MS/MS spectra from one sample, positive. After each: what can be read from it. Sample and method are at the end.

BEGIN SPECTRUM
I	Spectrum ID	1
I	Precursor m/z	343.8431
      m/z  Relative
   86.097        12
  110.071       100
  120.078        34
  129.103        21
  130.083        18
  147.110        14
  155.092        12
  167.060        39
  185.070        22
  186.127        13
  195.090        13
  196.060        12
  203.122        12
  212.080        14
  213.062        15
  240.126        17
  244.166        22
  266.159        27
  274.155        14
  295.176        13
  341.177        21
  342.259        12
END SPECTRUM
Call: Small ions: 86.097 C5H12N+. Formula: undetermined. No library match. tR 252 s.

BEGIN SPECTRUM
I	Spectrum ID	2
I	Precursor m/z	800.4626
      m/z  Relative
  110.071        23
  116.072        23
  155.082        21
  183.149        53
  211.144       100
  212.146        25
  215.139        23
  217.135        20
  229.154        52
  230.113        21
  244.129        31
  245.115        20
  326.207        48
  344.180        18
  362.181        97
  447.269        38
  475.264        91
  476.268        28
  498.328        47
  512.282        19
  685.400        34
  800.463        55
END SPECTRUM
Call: Tentative composition C39H62N9O9+. tR 254 s.

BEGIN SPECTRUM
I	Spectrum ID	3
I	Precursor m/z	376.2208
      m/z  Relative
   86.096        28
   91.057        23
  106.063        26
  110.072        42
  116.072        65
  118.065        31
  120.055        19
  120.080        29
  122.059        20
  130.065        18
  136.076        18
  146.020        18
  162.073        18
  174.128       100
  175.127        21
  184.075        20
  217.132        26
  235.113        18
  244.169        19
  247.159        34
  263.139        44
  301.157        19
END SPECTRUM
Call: Tentative composition C20H30N3O4+. A better scan would help confirm this. tR 255 s.

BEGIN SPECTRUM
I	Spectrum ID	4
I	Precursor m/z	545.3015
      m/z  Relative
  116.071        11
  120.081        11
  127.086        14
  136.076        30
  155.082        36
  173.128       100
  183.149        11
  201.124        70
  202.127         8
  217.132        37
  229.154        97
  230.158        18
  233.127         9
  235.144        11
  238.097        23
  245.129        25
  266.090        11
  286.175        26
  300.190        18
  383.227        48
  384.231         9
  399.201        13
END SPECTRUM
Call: Small ions: 116.071 C5H10NO2+. Formula: undetermined. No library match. tR 260 s.

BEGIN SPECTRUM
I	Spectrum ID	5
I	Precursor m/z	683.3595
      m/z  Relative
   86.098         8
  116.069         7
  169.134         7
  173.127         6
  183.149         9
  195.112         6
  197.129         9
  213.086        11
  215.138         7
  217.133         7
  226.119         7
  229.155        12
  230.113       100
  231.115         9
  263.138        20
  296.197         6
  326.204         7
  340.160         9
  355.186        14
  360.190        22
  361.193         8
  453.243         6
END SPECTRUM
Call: Small ions: 116.069 C5H10NO2+, 86.098 C5H12N+. Formula: undetermined. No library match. tR 261 s.

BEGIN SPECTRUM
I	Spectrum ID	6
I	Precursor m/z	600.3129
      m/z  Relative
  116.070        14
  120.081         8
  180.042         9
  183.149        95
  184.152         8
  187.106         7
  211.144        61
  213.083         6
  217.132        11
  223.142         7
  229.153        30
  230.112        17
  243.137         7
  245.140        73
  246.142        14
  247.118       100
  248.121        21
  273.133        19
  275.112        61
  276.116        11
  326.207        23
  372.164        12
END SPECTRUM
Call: Tentative composition C29H42N7O7+. tR 262 s.

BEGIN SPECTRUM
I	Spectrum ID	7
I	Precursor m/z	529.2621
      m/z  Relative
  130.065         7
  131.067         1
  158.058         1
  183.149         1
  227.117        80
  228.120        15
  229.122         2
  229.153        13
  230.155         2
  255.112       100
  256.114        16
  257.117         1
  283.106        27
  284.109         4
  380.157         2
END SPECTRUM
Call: Tentative composition C27H37N4O7+. Another ion of the same compound would help confirm this. tR 266 s.

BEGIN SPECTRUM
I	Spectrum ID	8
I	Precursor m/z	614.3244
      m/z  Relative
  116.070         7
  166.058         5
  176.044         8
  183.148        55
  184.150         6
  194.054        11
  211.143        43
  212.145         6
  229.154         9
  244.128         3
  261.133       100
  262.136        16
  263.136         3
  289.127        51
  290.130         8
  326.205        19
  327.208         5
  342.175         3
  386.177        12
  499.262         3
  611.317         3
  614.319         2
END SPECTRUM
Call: Tentative composition C30H44N7O7+. tR 266 s.

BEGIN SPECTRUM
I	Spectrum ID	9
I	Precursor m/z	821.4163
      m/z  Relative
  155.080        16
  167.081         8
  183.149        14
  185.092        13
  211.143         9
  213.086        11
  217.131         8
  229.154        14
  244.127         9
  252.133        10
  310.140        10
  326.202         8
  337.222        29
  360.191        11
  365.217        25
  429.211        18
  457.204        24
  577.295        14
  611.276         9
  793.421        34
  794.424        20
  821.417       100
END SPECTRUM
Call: Precursor loses CO to 793.421. C41H57N8O10+; most likely C41H56N8O10 as [M+H]+. No structure assigned. tR 270 s.

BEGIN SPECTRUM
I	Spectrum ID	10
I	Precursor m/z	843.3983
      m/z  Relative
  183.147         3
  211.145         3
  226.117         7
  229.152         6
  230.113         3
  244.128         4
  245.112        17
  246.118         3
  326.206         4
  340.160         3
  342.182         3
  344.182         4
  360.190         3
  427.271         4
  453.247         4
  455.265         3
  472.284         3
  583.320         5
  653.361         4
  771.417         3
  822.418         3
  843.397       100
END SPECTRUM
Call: C41H56N8NaO10+; most likely C41H56N8O10 as [M+Na]+. No structure assigned. Another ion of the same compound would help confirm this. tR 271 s.

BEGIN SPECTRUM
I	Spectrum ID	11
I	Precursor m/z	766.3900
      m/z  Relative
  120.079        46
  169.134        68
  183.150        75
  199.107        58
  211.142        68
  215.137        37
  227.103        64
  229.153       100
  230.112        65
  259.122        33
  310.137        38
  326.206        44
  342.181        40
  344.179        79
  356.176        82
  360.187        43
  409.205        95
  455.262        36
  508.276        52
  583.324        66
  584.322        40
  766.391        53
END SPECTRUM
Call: Formula: undetermined. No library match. tR 271 s.

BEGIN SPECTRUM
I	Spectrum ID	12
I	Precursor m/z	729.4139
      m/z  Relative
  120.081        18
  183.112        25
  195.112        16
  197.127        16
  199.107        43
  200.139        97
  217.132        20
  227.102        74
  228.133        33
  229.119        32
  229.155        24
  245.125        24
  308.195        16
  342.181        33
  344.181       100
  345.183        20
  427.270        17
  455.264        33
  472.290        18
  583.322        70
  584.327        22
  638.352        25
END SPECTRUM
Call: Precursor loses C3H9NO2 to 638.352. Formula: undetermined. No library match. tR 272 s.

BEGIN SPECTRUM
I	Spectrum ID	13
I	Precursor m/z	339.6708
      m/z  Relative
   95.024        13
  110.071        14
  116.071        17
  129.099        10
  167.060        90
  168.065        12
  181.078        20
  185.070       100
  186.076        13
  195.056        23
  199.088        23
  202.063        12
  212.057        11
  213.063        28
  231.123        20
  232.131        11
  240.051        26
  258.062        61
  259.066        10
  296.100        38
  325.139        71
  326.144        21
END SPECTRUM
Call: Small ions: 116.071 C5H10NO2+. Formula: undetermined. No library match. tR 273 s.

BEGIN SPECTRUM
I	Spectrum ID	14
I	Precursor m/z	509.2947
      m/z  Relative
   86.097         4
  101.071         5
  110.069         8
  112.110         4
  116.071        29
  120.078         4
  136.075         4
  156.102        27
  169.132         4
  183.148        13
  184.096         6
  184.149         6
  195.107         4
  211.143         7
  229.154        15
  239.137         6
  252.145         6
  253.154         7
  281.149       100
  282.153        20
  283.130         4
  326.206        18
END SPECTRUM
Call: C25H41N4O7+; most likely C25H40N4O7 as [M+H]+. No structure assigned. tR 277 s.

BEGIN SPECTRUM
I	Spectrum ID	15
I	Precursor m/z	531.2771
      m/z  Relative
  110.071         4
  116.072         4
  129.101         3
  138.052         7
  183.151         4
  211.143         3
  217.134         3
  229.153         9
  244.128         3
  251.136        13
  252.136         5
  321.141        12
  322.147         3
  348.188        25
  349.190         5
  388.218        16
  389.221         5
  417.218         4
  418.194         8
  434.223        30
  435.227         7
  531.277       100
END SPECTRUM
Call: C25H40N4NaO7+; most likely C25H40N4O7 as [M+Na]+. No structure assigned. A better scan would help confirm this. tR 278 s.

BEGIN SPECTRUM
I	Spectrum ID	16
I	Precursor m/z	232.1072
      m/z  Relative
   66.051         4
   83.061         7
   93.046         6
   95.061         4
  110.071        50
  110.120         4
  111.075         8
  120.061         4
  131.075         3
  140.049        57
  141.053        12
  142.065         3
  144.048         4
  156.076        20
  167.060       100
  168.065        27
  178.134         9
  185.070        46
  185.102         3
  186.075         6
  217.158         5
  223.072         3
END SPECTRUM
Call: Small ions: 83.061 C4H7N2+. Ranked ion formulas (unconfirmed): C12H14N3O2+ 0.72. Top candidate: [M+H]+ of C12H13N3O2. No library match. tR 279 s.

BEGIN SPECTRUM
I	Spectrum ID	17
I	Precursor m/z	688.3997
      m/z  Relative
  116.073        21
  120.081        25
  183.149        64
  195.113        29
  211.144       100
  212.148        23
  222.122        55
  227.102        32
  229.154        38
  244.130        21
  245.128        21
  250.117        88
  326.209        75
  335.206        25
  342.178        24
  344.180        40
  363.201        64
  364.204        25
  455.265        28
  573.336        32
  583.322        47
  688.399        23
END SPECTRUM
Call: Formula: undetermined. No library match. tR 280 s.

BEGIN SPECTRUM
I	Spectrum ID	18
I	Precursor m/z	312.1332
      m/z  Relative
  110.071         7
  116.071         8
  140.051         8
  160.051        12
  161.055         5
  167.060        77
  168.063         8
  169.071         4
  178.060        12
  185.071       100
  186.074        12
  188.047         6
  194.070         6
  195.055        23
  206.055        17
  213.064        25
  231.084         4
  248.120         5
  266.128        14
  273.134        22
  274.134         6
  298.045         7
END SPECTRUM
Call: Precursor loses CH2O2 to 266.128. Tentatively CC(C)C(NC(=O)c1cc2c(cn1)[nH]c1ccccc12)C(=O)O (C17H17N3O3, [M+H]+). tR 280 s.
Chance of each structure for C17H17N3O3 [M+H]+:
CC(C)C(NC(=O)c1cc2c(cn1)[nH]c1ccccc12)C(=O)O: 0.69
something else: 0.31

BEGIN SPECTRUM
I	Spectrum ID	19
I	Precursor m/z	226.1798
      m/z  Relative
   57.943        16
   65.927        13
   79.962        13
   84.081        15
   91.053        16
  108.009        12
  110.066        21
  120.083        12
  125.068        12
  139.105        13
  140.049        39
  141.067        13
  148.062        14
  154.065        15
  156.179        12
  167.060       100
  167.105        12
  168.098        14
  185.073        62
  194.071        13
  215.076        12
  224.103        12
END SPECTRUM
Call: Precursor loses C3H9N to 167.105. Small ions: 84.081 C5H10N+. Formula: undetermined. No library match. tR 282 s.

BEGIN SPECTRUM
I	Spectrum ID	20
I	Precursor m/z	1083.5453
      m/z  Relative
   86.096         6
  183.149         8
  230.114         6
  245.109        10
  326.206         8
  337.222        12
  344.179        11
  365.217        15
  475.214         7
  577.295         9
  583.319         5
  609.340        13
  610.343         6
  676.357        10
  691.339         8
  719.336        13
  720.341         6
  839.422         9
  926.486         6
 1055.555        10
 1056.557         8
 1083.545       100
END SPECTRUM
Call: Precursor loses CO to 1055.555. Small ions: 86.096 C5H12N+. Commonly read as 86.096 (leucine or isoleucine immonium), though other structures fit. Formula: undetermined. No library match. tR 282 s.

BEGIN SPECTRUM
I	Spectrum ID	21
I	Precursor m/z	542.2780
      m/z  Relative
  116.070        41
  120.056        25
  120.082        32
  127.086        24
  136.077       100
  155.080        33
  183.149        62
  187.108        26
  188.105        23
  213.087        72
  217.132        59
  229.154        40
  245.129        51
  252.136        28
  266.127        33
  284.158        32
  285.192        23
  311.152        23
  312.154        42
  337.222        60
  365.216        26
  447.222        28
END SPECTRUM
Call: Small ions: 116.070 C5H10NO2+. Formula: undetermined. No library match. tR 283 s.

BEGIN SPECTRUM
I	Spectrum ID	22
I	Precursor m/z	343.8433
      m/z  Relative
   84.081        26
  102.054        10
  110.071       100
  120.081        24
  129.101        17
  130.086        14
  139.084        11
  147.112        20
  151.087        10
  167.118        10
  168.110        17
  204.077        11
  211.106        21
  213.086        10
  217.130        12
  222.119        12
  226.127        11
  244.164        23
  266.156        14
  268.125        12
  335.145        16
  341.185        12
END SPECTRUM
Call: Small ions: 102.054 C4H8NO2+, 84.081 C5H10N+. Commonly read as 84.081 (lysine or pipecolate immonium), though other structures fit. Formula: undetermined. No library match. tR 285 s.

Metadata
Source given for the study: environmental samples
Acquired on: maXis
Study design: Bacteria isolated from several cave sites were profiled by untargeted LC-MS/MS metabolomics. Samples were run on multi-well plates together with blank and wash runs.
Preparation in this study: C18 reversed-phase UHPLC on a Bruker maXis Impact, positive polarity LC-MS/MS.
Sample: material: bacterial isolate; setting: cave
Project: Cave Bacteria Metabolic Profiling
Repository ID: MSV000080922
